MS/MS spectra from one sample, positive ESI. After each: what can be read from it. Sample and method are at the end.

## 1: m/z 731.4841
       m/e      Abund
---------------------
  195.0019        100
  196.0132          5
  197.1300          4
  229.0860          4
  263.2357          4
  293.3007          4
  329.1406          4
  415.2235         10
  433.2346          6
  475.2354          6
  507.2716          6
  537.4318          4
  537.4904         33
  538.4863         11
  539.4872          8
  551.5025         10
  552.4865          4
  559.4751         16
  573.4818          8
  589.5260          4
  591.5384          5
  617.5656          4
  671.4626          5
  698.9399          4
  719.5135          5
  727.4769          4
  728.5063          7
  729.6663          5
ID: Ion C37H73NaO10P+, likely [M+Na]+ of C37H73O10P; structure open. Class: Glycerophospholipids. RT = 724 s.
Peak formulas, by exact mass: 195.0019 C3H9NaO6P+; 229.0860 C14H13O3+; 263.2357 C18H31O+; 415.2235 C19H37NaO6P+; 433.2346 C21H38O7P+; 507.2716 C24H44O9P+; 537.4318 C36H57O3+; 671.4626 C35H69NaO8P+ loss of C2H4O2

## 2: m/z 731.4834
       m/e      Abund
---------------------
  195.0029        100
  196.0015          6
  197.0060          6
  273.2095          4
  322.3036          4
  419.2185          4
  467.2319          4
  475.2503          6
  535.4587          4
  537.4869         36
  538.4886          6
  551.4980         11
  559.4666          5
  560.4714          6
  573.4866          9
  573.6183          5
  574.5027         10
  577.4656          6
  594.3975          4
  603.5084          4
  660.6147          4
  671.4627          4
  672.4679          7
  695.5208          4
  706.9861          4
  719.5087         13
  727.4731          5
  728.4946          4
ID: Tentative composition C37H73NaO10P+. RT = 723 s.
Peak formulas, by exact mass: 195.0029 C3H9NaO6P+; 551.4980 C33H68NaO4+; 559.4666 C34H64NaO4+; 573.4866 C35H66NaO4+; 603.5084 C35H72O5P+

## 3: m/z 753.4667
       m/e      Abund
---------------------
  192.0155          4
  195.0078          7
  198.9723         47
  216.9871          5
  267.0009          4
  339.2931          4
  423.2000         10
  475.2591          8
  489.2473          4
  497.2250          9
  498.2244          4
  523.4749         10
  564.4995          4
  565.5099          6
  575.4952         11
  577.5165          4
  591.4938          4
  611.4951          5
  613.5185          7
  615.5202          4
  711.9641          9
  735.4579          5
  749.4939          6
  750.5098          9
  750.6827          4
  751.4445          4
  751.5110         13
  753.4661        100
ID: Tentative composition C39H71NaO10P+. RT = 725 s

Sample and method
Instrument: maXis
Study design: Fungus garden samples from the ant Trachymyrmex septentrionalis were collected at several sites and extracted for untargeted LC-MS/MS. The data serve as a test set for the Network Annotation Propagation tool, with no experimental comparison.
Method: C18 reversed phase, ESI, maXis Q-TOF
Run type: blank
Dataset: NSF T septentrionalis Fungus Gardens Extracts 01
